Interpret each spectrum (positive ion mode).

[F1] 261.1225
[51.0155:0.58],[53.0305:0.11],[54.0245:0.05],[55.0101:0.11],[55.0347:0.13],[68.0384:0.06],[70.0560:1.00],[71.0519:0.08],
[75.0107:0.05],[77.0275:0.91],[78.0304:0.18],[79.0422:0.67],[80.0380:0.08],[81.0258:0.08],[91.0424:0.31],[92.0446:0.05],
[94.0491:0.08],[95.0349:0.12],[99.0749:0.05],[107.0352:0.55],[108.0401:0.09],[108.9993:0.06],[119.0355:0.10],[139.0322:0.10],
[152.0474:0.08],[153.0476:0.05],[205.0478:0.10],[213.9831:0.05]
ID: Composition C14H17N2O3+; not identified further. A better scan would help confirm this. Much of the strong signal is not assigned to this ion. Retention time: 1.0 min.

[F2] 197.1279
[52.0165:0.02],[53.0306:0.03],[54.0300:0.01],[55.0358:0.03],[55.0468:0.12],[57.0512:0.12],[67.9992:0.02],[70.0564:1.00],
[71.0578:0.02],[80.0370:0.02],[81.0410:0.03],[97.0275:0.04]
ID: Tentative composition C10H17N2O2+. A better scan would help confirm this. Much of the strong signal is not assigned to this ion. Retention time: 1.1 min.

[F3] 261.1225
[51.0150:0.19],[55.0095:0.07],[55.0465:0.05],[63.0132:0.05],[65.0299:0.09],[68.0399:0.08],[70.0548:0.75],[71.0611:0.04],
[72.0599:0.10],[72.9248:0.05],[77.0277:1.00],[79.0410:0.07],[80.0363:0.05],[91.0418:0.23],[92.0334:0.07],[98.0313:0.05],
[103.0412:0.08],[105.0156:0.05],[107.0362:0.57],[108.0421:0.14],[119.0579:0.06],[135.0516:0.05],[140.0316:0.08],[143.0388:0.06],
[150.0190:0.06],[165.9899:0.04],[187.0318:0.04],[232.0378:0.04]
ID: Composition C14H17N2O3+; not identified further. A better scan would help confirm this. Much of the strong signal is not assigned to this ion. Retention time: 1.1 min.

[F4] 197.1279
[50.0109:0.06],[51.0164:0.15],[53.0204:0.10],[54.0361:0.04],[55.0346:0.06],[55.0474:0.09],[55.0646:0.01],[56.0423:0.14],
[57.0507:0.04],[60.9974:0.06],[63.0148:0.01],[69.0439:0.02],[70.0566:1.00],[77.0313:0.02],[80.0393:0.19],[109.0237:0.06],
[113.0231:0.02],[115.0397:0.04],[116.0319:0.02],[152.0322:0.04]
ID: Tentative composition C10H17N2O2+. A better scan would help confirm this. Much of the strong signal is not assigned to this ion. Retention time: 1.1 min.

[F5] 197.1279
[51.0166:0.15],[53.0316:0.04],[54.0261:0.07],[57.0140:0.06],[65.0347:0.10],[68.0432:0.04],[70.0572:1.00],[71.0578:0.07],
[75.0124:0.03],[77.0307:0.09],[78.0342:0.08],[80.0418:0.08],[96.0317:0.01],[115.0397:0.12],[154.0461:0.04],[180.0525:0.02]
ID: Tentative composition C10H17N2O2+. A better scan would help confirm this. Much of the strong signal is not assigned to this ion. Retention time: 1.1 min.

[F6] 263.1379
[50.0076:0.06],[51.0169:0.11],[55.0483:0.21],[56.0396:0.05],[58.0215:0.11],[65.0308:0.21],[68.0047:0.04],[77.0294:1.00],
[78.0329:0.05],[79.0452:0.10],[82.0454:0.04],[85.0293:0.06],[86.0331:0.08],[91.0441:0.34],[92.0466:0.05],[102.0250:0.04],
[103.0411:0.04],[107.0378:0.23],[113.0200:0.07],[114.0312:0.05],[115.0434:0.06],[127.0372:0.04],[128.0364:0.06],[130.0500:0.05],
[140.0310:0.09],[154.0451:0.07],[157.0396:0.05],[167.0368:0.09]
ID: Composition C14H19N2O3+; not identified further. A better scan would help confirm this. Much of the strong signal is not assigned to this ion. Retention time: 1.1 min.

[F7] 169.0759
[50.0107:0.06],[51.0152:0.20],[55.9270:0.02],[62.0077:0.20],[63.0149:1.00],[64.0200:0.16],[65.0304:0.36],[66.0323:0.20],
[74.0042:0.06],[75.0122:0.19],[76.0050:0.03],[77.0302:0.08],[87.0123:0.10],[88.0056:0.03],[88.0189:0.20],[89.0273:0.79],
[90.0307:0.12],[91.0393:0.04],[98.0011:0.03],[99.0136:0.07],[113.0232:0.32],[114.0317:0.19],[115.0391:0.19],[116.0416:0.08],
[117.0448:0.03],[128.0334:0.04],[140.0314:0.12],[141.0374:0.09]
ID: Composition C11H9N2+; not identified further. A better scan would help confirm this. Much of the strong signal is not assigned to this ion. Retention time: 1.1 min.

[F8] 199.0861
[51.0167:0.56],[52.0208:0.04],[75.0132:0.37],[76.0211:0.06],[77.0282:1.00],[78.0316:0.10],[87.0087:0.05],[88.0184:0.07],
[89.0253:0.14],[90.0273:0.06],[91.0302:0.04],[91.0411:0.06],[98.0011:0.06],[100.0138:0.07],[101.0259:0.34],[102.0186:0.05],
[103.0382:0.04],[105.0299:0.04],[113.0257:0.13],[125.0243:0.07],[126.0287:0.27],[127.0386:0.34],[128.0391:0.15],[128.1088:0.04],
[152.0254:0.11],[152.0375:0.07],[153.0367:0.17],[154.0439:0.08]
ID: Composition C12H11N2O+; not identified further. A better scan would help confirm this. Much of the strong signal is not assigned to this ion. Retention time: 1.1 min.

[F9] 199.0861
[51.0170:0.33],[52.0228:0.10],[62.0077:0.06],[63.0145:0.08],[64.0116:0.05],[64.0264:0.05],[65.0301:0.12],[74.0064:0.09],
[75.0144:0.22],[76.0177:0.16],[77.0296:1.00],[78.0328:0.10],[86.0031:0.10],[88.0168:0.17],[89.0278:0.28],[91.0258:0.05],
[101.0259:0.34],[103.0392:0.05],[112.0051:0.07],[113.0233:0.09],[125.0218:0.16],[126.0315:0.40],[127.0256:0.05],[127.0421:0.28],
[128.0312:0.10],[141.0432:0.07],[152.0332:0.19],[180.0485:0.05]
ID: Composition C12H11N2O+; not identified further. A better scan would help confirm this. Much of the strong signal is not assigned to this ion. Retention time: 1.1 min.

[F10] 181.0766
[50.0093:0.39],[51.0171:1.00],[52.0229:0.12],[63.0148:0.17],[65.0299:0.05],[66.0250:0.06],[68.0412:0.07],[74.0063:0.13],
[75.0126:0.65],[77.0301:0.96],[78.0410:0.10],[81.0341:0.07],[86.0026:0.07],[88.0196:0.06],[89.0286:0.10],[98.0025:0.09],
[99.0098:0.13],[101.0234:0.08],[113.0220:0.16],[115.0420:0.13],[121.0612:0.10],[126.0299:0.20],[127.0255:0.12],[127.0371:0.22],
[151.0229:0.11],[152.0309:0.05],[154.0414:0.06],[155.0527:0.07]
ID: Tentative composition C12H9N2+. A better scan would help confirm this. Much of the strong signal is not assigned to this ion. Retention time: 1.1 min.

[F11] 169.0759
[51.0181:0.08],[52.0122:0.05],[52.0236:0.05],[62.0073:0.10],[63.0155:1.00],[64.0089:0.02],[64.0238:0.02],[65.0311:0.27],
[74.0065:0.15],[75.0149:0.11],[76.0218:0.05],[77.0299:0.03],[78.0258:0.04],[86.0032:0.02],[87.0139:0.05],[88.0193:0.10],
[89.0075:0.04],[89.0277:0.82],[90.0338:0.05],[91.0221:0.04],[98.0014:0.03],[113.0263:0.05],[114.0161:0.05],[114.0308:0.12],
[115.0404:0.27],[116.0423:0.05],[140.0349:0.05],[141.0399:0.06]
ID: Composition C11H9N2+; not identified further. A better scan would help confirm this. Much of the strong signal is not assigned to this ion. Retention time: 1.1 min.

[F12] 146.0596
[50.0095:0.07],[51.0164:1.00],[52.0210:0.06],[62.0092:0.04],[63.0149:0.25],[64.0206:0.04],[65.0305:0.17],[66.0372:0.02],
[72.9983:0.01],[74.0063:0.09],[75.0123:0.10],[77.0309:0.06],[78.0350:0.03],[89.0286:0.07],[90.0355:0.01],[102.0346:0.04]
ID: Composition C9H8NO+; not identified further. Much of the strong signal is not assigned to this ion. Retention time: 1.1 min.

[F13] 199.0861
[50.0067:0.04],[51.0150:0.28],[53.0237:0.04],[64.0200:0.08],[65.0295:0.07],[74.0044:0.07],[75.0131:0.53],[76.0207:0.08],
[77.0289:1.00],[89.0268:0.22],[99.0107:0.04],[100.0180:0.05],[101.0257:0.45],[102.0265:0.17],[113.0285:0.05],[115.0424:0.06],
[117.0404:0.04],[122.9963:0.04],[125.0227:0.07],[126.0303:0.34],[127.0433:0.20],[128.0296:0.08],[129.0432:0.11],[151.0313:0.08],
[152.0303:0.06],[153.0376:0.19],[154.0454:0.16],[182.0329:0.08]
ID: Composition C12H11N2O+; not identified further. A better scan would help confirm this. Much of the strong signal is not assigned to this ion. Retention time: 1.1 min.

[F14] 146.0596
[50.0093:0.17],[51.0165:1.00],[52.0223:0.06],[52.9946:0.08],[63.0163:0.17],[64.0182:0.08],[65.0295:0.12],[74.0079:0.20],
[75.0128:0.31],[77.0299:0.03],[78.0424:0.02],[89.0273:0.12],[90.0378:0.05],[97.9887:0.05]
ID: Composition C9H8NO+; not identified further. Much of the strong signal is not assigned to this ion. Retention time: 1.1 min.

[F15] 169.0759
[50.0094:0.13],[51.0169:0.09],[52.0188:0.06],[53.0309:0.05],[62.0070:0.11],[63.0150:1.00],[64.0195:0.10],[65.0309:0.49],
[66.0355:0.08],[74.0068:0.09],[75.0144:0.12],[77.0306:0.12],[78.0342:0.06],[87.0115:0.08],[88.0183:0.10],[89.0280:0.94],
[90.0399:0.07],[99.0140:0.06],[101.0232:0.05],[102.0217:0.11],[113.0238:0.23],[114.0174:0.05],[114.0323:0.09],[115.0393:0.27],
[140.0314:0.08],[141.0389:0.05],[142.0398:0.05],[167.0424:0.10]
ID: Composition C11H9N2+; not identified further. A better scan would help confirm this. Much of the strong signal is not assigned to this ion. Retention time: 1.1 min.

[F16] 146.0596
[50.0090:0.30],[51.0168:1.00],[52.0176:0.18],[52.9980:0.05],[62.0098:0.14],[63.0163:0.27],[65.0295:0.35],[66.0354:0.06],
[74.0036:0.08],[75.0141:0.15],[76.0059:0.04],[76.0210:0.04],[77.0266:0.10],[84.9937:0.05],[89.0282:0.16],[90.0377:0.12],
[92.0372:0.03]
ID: Composition C9H8NO+; not identified further. Much of the strong signal is not assigned to this ion. Retention time: 1.1 min.

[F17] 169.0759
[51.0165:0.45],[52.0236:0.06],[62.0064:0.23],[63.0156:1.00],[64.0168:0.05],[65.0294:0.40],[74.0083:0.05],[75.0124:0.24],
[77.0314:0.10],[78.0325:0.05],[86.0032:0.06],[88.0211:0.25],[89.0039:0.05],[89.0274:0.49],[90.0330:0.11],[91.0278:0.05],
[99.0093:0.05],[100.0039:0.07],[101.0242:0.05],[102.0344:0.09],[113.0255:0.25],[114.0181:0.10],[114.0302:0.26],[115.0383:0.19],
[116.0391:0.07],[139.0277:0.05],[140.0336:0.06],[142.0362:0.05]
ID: Composition C11H9N2+; not identified further. A better scan would help confirm this. Much of the strong signal is not assigned to this ion. Retention time: 1.1 min.

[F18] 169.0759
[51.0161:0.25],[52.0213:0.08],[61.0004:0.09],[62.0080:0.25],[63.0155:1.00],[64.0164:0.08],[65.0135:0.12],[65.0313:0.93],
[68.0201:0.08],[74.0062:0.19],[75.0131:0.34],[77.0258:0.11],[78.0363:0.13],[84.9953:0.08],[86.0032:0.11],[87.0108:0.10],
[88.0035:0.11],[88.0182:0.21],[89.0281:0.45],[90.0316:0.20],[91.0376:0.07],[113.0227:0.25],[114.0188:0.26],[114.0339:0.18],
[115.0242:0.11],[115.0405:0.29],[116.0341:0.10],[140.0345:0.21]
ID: Composition C11H9N2+; not identified further. A better scan would help confirm this. Much of the strong signal is not assigned to this ion. Retention time: 1.1 min.

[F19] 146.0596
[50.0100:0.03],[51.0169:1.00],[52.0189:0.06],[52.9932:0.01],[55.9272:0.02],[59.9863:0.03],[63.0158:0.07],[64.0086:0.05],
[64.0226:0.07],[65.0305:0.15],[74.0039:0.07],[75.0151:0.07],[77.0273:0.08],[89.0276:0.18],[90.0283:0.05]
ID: Composition C9H8NO+; not identified further. Much of the strong signal is not assigned to this ion. Retention time: 1.1 min.

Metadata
Source: Antarctic bacteria
MS platform: Agilent QTOF
Sample metadata: treatment: sodium nitroprusside (SNP); medium: M2
Title: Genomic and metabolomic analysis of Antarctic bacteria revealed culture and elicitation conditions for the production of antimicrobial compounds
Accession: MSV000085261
